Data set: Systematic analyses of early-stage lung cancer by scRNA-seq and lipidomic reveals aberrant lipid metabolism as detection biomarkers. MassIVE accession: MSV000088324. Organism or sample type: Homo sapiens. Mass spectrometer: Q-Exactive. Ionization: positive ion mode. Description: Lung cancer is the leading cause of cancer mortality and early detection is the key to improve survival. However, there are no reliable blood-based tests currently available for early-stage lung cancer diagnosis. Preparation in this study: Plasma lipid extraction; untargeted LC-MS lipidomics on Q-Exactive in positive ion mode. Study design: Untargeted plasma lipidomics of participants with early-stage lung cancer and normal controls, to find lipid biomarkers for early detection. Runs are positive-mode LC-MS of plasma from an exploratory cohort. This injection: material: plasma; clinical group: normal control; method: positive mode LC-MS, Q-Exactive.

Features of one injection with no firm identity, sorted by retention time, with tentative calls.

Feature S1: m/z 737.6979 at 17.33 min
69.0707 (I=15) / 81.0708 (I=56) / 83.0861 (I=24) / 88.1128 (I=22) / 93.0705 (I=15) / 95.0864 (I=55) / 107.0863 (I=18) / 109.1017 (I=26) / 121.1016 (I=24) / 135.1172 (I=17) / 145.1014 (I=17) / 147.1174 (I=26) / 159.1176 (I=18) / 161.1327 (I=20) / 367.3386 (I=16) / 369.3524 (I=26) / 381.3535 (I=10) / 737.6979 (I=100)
By mass alone: 159.1176 C12H15+, 121.1016 C9H13+, 109.1017 C8H13+, 107.0863 C8H11+, 95.0864 C7H11+, 93.0705 C7H9+, 88.1128 C5H14N+, 83.0861 C6H11+, 81.0708 C6H9+, 69.0707 C5H9+.

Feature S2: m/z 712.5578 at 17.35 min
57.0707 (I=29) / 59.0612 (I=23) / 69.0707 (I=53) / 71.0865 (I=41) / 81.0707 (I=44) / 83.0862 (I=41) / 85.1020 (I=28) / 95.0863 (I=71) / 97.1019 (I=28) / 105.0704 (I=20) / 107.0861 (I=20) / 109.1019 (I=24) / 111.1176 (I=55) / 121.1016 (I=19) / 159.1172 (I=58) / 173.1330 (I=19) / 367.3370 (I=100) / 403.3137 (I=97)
By mass alone: 121.1016 C9H13+, 111.1176 C8H15+, 109.1019 C8H13+, 107.0861 C8H11+, 105.0704 C8H9+, 97.1019 C7H13+, 95.0863 C7H11+, 85.1020 C6H13+, 83.0862 C6H11+, 81.0707 C6H9+, 71.0865 C5H11+, 69.0707 C5H9+, 59.0612 C2H7N2+, 57.0707 C4H9+.

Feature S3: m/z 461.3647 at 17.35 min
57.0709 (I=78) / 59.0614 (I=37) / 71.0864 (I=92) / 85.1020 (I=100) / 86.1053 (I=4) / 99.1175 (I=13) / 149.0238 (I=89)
Tentatively CC(C)CCCCCCCCOC(=O)c1ccccc1C(=O)OCCCCCCCC(C)C or a related isomer (C29H48O4, [M+H]+). (p = 0.51).
Candidates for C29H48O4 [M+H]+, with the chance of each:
  0.08 CC(C)CCCCCCCCOC(=O)c1ccccc1C(=O)OCCCCCCCC(C)C
  0.08 1-O-decyl 2-O-undecyl benzene-1,2-dicarboxylate, CCCCCCCCCCCOC(=O)c1ccccc1C(=O)OCCCCCCCCCC
  0.05 CC(C)CCCCCCCCCCOC(=O)c1ccccc1C(=O)OCCCCCC(C)C
  0.04 1-O-decyl 2-O-(9-methyldecyl) benzene-1,2-dicarboxylate, CCCCCCCCCCOC(=O)c1ccccc1C(=O)OCCCCCCCCC(C)C
  0.03 2-O-(8-methylnonyl) 1-O-undecyl benzene-1,2-dicarboxylate, CCCCCCCCCCCOC(=O)c1ccccc1C(=O)OCCCCCCCC(C)C
  0.72 something else
Assigned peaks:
  57.0709 = C4H9+
  71.0864 = C5H11+
  85.1020 = C6H13+
  99.1175 = C7H15+
  149.0238 = C8H5O3+

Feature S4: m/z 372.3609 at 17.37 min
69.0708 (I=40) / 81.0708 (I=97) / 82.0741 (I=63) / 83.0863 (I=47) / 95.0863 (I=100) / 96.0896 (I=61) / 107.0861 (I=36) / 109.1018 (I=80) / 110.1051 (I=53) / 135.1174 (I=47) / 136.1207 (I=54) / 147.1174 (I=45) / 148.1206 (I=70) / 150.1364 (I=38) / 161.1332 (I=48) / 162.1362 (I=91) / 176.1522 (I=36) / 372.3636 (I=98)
By mass alone: 135.1174 C10H15+, 109.1018 C8H13+, 107.0861 C8H11+, 95.0863 C7H11+, 83.0863 C6H11+, 81.0708 C6H9+, 69.0708 C5H9+.

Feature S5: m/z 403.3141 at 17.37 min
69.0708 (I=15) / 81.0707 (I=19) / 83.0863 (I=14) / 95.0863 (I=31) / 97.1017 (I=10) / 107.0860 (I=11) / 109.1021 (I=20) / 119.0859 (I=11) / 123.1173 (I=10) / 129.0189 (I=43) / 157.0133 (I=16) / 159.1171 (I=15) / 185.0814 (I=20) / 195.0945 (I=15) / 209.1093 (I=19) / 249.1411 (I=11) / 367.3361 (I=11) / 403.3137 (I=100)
By mass alone: 123.1173 C9H15+, 109.1021 C8H13+, 107.0860 C8H11+, 97.1017 C7H13+, 95.0863 C7H11+, 83.0863 C6H11+, 81.0707 C6H9+, 69.0708 C5H9+.

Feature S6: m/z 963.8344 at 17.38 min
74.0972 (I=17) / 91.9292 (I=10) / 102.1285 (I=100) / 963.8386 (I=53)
Ion formula probably C61H112NaO6+. A better scan would help confirm this. Much of the strong signal is not assigned to this ion.

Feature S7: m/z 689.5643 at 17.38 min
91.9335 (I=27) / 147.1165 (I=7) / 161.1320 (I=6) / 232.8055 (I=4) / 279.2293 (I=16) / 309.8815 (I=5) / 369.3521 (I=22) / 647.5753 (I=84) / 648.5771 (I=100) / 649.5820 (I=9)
Ion formula probably C45H78KO2+. A better scan would help confirm this. Much of the strong signal is not assigned to this ion.

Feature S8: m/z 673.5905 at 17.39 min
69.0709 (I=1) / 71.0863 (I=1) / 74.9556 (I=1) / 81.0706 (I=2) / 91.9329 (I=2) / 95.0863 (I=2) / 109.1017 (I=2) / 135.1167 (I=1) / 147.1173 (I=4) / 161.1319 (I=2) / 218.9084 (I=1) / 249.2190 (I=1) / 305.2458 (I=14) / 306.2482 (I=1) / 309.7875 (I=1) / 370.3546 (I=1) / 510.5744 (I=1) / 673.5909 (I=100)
C45H78NaO2+; most likely C45H78O2 as [M+Na]+. No structure assigned. A better scan would help confirm this. (p = 0.87).
Assigned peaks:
  69.0709 = C5H9+
  71.0863 = C5H11+
  81.0706 = C6H9+
  95.0863 = C7H11+
  109.1017 = C8H13+
  147.1173 = C11H15+
  249.2190 = C15H30NaO+
  305.2458 = C18H34NaO2+
  673.5909 = C45H78NaO2+ precursor

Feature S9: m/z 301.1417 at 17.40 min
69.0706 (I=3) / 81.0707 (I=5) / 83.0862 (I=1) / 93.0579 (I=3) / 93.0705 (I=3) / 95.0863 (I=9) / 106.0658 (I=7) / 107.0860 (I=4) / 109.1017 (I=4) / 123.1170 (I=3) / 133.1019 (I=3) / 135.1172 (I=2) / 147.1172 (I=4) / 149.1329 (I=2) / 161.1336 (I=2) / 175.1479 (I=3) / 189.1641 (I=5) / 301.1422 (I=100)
Ion formula probably C16H22NaO4+. A better scan would help confirm this. (p = 0.74).
Assigned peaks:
  69.0706 = C5H9+
  81.0707 = C6H9+
  83.0862 = C6H11+
  93.0705 = C7H9+
  95.0863 = C7H11+
  107.0860 = C8H11+
  109.1017 = C8H13+
  123.1170 = C9H15+
  133.1019 = C10H13+
  135.1172 = C10H15+
  147.1172 = C11H15+
  149.1329 = C11H17+
  161.1336 = C12H17+
  301.1422 = C16H22NaO4+ precursor

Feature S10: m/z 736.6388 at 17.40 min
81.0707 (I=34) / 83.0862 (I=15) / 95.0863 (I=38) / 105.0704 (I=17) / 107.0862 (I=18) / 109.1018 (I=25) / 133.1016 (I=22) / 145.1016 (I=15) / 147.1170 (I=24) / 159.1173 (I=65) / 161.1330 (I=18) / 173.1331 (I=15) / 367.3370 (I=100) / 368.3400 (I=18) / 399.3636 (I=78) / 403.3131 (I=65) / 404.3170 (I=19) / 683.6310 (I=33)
By mass alone: 109.1018 C8H13+, 107.0862 C8H11+, 105.0704 C8H9+, 95.0863 C7H11+, 83.0862 C6H11+, 81.0707 C6H9+.

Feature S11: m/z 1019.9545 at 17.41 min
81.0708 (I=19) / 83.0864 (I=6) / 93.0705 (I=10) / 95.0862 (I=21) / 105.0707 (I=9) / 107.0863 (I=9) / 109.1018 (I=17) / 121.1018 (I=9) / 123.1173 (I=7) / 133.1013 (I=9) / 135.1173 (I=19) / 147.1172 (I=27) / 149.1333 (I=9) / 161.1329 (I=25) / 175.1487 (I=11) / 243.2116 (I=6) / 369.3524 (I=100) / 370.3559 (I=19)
Tentatively CC(C)CCCC(C)C1CCC2C3CC=C4CC(CCCCCCCCC=CCCCCCCCC(=O)OC5CCC6(C)C(=CCC7C6CCC6(C)C(C(C)CCCC(C)C)CCC76)C5)CCC4(C)C3CCC12C or a related isomer (C72H122O2, [M+H]+). A better scan would help confirm this. (p = 0.60).
Candidates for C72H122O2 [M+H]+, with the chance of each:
  0.60 CC(C)CCCC(C)C1CCC2C3CC=C4CC(CCCCCCCCC=CCCCCCCCC(=O)OC5CCC6(C)C(=CCC7C6CCC6(C)C(C(C)CCCC(C)C)CCC76)C5)CCC4(C)C3CCC12C
  0.40 something else
Assigned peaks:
  81.0708 = C6H9+
  83.0864 = C6H11+
  93.0705 = C7H9+
  95.0862 = C7H11+
  105.0707 = C8H9+
  107.0863 = C8H11+
  109.1018 = C8H13+
  121.1018 = C9H13+
  123.1173 = C9H15+
  133.1013 = C10H13+
  135.1173 = C10H15+
  147.1172 = C11H15+
  149.1333 = C11H17+
  161.1329 = C12H17+
  175.1487 = C13H19+
  243.2116 = C18H27+
  369.3524 = C27H45+

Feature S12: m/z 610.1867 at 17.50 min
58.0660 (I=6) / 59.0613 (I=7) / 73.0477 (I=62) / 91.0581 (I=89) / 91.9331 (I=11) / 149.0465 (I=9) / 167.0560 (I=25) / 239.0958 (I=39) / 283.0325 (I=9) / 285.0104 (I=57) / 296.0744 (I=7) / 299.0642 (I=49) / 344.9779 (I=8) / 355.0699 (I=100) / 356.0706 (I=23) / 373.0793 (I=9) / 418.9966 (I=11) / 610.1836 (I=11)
Likely siloxane background ion. (p = 0.95)

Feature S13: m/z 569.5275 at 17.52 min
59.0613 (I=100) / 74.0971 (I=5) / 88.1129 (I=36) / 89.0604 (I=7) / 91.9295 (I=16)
Ion formula probably C34H69N2O4+. This ion alone may not settle the call. (p = 0.81).
Assigned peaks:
  59.0613 = C2H7N2+
  74.0971 = C4H12N+
  88.1129 = C5H14N+

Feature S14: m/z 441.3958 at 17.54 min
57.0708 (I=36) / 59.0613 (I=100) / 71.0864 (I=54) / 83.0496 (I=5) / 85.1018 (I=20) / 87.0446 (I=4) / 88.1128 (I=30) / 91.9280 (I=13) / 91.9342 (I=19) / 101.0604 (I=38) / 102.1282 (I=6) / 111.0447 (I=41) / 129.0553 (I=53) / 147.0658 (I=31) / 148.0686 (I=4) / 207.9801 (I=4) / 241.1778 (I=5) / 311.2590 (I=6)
C27H53O4+; most likely C27H52O4 as [M+H]+. No structure assigned. Likely class: Fatty Acyls. (p = 0.90).
Candidates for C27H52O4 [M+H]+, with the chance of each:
  0.14 CCCCCCCCCCCCCOC(=O)CCCCC(=O)OCCCCCCCC (in silico)
  0.86 something else
Assigned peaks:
  57.0708 = C4H9+
  71.0864 = C5H11+
  83.0496 = C5H7O+
  85.1018 = C6H13+
  87.0446 = C4H7O2+
  101.0604 = C5H9O2+
  111.0447 = C6H7O2+
  129.0553 = C6H9O3+
  147.0658 = C6H11O4+
  311.2590 = C19H35O3+

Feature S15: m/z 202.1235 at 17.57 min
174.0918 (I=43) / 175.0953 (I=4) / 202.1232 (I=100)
[M+H]+ of C13H15NO; best candidate, uncertain: 6-ethoxy-2,4-dimethylquinoline, CCOc1ccc2nc(C)cc(C)c2c1. Likely class: Quinolines and derivatives. (p = 0.67).
Candidates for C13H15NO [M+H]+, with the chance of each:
  0.67 6-ethoxy-2,4-dimethylquinoline, CCOc1ccc2nc(C)cc(C)c2c1
  0.33 something else
Assigned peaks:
  174.0918 = C11H12NO+ (loss of C2H4)
  202.1232 = C13H16NO+ precursor

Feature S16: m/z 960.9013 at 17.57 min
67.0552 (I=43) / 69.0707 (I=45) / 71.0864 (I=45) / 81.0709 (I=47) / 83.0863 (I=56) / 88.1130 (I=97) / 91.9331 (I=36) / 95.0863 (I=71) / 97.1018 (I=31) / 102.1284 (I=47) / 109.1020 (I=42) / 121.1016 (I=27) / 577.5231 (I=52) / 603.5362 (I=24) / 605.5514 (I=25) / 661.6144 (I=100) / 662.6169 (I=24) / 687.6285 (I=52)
The ion is C61H118NO6+. Likely class: Glycerolipids. A better scan would help confirm this. (p = 0.96).
Assigned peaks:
  67.0552 = C5H7+
  69.0707 = C5H9+
  71.0864 = C5H11+
  81.0709 = C6H9+
  83.0863 = C6H11+
  95.0863 = C7H11+
  97.1018 = C7H13+
  109.1020 = C8H13+
  121.1016 = C9H13+
  577.5231 = C37H69O4+
  603.5362 = C39H71O4+
  605.5514 = C39H73O4+
  661.6144 = C43H81O4+
  687.6285 = C45H83O4+

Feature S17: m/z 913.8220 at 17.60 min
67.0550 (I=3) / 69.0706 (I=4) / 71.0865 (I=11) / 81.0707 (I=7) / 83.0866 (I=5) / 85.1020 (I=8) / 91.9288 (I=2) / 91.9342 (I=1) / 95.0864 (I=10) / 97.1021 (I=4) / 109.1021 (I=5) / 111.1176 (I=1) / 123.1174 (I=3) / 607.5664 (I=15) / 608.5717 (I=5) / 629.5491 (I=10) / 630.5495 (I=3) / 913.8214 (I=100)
Ion formula probably C57H110NaO6+.
Assigned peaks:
  67.0550 = C5H7+
  69.0706 = C5H9+
  71.0865 = C5H11+
  81.0707 = C6H9+
  83.0866 = C6H11+
  85.1020 = C6H13+
  95.0864 = C7H11+
  97.1021 = C7H13+
  109.1021 = C8H13+
  111.1176 = C8H15+
  123.1174 = C9H15+
  629.5491 = C39H74NaO4+
  913.8214 = C57H110NaO6+ precursor

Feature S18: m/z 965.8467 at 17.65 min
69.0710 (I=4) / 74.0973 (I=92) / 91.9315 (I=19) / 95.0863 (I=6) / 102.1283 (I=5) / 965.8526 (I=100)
Ion formula probably C61H114NaO6+. This ion alone may not settle the call. Much of the strong signal is not assigned to this ion.

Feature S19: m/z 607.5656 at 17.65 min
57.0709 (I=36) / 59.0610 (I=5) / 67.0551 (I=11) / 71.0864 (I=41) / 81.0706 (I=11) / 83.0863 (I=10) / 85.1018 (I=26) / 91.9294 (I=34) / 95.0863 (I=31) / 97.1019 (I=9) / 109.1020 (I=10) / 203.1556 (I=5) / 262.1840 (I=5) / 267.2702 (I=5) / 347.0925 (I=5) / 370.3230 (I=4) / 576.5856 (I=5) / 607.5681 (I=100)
C39H75O4+; most likely C39H76O5 as [M+H-H2O]+. No structure assigned. Likely class: Glycerolipids. (p = 0.85).
Assigned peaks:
  57.0709 = C4H9+
  67.0551 = C5H7+
  71.0864 = C5H11+
  81.0706 = C6H9+
  83.0863 = C6H11+
  85.1018 = C6H13+
  95.0863 = C7H11+
  97.1019 = C7H13+
  109.1020 = C8H13+
  267.2702 = C18H35O+
  607.5681 = C39H75O4+ precursor

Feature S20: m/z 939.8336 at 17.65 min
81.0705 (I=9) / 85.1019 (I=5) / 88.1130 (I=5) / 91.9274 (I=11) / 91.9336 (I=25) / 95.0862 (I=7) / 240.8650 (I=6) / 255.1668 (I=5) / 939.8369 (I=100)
Ion formula probably C56H111N2O8+. A better scan would help confirm this.

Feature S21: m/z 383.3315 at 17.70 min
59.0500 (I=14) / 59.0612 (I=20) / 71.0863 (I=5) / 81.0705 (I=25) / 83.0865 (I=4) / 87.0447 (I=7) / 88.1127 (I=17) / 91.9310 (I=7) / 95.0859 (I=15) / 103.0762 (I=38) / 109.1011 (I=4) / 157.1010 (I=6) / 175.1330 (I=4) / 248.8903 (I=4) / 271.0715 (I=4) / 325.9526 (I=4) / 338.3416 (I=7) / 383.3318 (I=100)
By mass alone: 95.0859 C7H11+, 88.1127 C5H14N+, 87.0447 C4H7O2+, 83.0865 C6H11+, 81.0705 C6H9+, 71.0863 C5H11+, 59.0612 C2H7N2+, 59.0500 C3H7O+.

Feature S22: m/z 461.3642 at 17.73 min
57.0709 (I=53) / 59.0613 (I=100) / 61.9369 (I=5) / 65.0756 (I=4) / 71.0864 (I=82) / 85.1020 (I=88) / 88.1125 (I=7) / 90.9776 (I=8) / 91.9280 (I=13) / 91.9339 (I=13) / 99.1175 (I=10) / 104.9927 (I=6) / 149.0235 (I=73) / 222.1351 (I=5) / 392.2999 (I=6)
The ion is C29H49O4+. (p = 1.00).
Assigned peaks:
  57.0709 = C4H9+
  71.0864 = C5H11+
  85.1020 = C6H13+
  99.1175 = C7H15+
  149.0235 = C8H5O3+

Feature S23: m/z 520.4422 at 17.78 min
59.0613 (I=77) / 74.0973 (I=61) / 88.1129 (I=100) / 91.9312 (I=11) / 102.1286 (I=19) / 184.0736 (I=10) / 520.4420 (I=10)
By mass alone: 102.1286 C6H16N+, 88.1129 C5H14N+, 74.0973 C4H12N+, 59.0613 C2H7N2+.

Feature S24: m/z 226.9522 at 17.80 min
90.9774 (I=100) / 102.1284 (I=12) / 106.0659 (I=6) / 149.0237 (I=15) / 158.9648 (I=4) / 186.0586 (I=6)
Reads as salt cluster ion (C3HO4F3Na3+). (p = 0.97)

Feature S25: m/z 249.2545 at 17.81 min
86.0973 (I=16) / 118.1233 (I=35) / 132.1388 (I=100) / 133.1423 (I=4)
By mass alone: 132.1388 C7H18NO+, 118.1233 C6H16NO+.
